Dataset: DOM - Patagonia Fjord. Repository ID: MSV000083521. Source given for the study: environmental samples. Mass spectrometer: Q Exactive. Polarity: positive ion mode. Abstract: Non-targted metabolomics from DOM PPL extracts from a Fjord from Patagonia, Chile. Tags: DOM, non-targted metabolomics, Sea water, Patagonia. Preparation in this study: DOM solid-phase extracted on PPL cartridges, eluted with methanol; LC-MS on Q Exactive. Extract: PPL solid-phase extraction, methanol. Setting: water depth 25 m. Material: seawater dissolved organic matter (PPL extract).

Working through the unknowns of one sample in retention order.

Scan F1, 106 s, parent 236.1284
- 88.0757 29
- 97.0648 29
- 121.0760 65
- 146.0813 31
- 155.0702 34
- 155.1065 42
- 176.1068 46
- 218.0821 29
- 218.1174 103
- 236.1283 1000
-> Precursor loses H2O to 218.1174, C2H4O2 to 176.1068. C13H18NO3+; most likely C13H17NO3 as [M+H]+. No structure assigned.

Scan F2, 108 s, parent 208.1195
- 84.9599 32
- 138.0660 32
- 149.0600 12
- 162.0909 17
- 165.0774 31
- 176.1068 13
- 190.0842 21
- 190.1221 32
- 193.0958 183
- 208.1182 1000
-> Best ion formula, uncertain: C9H14N5O+.
Possible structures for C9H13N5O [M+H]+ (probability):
- 0.09 2-(dimethylamino)-3,7-dimethylpurin-6-one, CN(C)c1nc(=O)c2c(ncn2C)n1C
- 0.06 2-(dimethylamino)-1,9-dimethylpurin-6-one, CN(C)c1nc2c(ncn2C)c(=O)n1C
- 0.85 other

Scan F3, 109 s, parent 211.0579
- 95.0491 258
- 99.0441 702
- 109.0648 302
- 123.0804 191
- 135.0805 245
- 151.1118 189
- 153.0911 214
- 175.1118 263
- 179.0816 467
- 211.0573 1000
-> Best ion formula, uncertain: C8H12NaO5+. This ion alone may not settle the call.

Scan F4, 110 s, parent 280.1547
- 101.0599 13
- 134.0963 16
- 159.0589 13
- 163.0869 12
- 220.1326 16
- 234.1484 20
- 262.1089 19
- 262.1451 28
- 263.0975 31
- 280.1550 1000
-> Precursor loses CH2O2 to 234.1484, C2H4O2 to 220.1326, C6H10O4 to 134.0963. Composition C15H22NO4+; not identified further.

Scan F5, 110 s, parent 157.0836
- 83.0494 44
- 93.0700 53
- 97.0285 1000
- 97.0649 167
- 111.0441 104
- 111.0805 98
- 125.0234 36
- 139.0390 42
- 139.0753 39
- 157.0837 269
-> Best ion formula, uncertain: C6H14NaO3+. This ion alone may not settle the call. Some main peaks are unassigned, so the spectrum may be mixed.

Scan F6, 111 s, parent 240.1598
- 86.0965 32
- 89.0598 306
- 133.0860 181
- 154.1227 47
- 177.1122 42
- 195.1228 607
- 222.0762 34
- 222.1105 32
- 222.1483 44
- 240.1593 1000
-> Composition C13H22NO3+; not identified further. A better scan would help confirm this.

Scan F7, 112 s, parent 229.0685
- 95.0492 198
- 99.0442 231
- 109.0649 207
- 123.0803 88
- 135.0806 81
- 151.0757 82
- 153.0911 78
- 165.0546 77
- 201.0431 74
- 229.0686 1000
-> Fragments with one fitting formula: 99.0442 C5H7O2+. No confident formula. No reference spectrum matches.

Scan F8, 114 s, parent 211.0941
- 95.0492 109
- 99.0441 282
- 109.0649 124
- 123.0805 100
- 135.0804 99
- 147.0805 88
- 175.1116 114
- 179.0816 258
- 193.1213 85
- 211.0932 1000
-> C9H16NaO4+; most likely C9H16O4 as [M+Na]+. No structure assigned.

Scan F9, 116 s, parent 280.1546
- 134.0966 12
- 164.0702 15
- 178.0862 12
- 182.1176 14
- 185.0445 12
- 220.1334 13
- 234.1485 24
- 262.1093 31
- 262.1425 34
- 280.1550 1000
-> Precursor loses CH2O2 to 234.1485, C2H4O2 to 220.1334, C6H10O4 to 134.0966. Composition C15H22NO4+; not identified further.

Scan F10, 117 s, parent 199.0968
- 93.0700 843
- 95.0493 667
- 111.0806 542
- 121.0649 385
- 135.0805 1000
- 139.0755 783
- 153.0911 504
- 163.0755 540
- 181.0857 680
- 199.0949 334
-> Precursor loses H2O to 181.0857, 2 H2O to 163.0755, CH2O2 to 153.0911, C2H4O2 to 139.0755. C10H15O4+; most likely C10H14O4 as [M+H]+. No structure assigned.

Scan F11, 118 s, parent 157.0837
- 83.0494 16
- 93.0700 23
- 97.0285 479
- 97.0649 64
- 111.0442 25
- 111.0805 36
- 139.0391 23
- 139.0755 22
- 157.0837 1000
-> Best ion formula, uncertain: C6H14NaO3+. This ion alone may not settle the call.

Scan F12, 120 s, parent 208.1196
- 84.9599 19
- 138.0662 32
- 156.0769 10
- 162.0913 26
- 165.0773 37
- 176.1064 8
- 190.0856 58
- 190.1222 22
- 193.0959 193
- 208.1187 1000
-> Best ion formula, uncertain: C9H14N5O+.
Possible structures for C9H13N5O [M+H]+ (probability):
- 0.10 2-(dimethylamino)-3,7-dimethylpurin-6-one, CN(C)c1nc(=O)c2c(ncn2C)n1C
- 0.06 2-(dimethylamino)-1,9-dimethylpurin-6-one, CN(C)c1nc2c(ncn2C)c(=O)n1C
- 0.84 other

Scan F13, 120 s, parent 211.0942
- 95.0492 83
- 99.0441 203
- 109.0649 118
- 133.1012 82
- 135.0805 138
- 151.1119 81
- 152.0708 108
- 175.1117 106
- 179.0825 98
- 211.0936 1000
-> Best ion formula, uncertain: C9H16NaO4+. A better scan would help confirm this.

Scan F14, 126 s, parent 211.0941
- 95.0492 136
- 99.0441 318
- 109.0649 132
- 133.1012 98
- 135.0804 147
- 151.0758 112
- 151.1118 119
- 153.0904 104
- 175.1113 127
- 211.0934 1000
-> Best ion formula, uncertain: C9H16NaO4+.

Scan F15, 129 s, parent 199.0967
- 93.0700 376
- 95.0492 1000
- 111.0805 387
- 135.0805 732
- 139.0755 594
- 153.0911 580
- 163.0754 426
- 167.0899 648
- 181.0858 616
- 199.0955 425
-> Precursor loses H2O to 181.0858, 2 H2O to 163.0754, CH2O2 to 153.0911, C2H4O2 to 139.0755. C10H15O4+; most likely C10H14O4 as [M+H]+. No structure assigned.

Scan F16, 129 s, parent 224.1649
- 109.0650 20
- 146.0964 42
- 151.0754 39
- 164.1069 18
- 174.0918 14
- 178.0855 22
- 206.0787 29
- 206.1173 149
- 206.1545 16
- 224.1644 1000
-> Precursor loses H2O to 206.1545. Best ion formula, uncertain: C13H22NO2+.

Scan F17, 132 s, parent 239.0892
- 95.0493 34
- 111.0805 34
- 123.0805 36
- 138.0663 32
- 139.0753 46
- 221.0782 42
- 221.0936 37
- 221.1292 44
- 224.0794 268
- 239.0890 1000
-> Precursor loses H2O to 221.0782. Best ion formula, uncertain: C10H16NaO5+.

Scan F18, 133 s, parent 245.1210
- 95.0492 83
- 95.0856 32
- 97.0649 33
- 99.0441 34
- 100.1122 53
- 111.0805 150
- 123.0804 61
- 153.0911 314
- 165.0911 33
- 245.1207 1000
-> Fragments with one fitting formula: 153.0911 C9H13O2+, 111.0805 C7H11O+, 99.0441 C5H7O2+, 97.0649 C6H9O+, 95.0856 C7H11+, 95.0492 C6H7O+. No confident formula. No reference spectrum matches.

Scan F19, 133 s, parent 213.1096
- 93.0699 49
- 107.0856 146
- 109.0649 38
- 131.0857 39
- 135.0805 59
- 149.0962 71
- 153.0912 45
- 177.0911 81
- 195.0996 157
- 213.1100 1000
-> Precursor loses H2O to 195.0996. No confident formula. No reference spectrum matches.

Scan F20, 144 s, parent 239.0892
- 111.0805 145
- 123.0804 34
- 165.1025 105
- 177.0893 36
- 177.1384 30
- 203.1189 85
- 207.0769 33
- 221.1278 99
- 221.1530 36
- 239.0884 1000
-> Composition C10H16NaO5+; not identified further. A better scan would help confirm this.

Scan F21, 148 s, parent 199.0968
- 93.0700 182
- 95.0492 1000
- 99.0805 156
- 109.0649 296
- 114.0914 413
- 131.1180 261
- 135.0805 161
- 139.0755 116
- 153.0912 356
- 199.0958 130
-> Precursor loses CH2O2 to 153.0912, C2H4O2 to 139.0755. C10H15O4+; most likely C10H14O4 as [M+H]+. No structure assigned.

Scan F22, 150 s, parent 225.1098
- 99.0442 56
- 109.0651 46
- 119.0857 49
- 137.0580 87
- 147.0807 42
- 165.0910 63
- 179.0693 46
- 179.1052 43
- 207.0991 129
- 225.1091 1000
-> Precursor loses H2O to 207.0991, CH2O2 to 179.1052. C10H18NaO4+; most likely C10H18O4 as [M+Na]+. No structure assigned.

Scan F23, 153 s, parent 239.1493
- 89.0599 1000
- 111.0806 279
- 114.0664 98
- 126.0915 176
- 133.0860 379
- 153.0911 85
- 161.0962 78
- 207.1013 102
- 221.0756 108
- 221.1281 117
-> Best ion formula, uncertain: C10H23O6+. May be an in-source fragment.

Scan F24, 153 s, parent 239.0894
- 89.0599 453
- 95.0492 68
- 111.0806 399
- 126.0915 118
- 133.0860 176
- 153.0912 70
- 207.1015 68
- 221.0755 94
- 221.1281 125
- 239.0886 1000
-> C10H16NaO5+; most likely C10H16O5 as [M+Na]+. No structure assigned. A better scan would help confirm this.

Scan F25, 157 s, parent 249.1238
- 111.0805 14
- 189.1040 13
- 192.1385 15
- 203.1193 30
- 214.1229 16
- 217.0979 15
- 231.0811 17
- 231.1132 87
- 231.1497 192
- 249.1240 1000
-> Precursor loses H2O to 231.1132. Composition C13H17N2O3+; not identified further.

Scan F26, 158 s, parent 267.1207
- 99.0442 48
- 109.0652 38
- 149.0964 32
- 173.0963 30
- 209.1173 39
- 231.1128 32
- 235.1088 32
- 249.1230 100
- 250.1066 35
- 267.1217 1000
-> Best ion formula, uncertain: C12H20NaO5+. This ion alone may not settle the call.

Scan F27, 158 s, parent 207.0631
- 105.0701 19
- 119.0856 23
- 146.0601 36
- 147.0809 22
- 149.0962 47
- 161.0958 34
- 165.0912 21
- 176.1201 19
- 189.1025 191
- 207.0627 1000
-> Best ion formula, uncertain: C9H12NaO4+.

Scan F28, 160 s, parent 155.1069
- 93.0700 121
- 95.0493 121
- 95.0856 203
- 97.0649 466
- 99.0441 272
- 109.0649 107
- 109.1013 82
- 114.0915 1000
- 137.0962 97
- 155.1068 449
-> Precursor loses C2H6O to 109.0649, C4H8 to 99.0441, C2H4O2 to 95.0856. C9H15O2+; most likely C9H14O2 as [M+H]+. No structure assigned.

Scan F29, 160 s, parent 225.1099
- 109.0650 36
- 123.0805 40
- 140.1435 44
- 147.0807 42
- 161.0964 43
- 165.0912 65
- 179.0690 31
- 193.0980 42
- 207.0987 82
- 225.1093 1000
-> Precursor loses H2O to 207.0987. C10H18NaO4+; most likely C10H18O4 as [M+Na]+. No structure assigned.

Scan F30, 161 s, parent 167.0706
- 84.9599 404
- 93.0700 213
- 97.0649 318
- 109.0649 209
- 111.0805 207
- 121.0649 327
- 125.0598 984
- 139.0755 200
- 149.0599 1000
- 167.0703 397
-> Precursor loses H2O to 149.0599, C2H2O to 125.0598, CH2O2 to 121.0649, C2H2O3 to 93.0700. C9H11O3+; most likely C9H10O3 as [M+H]+. No structure assigned.
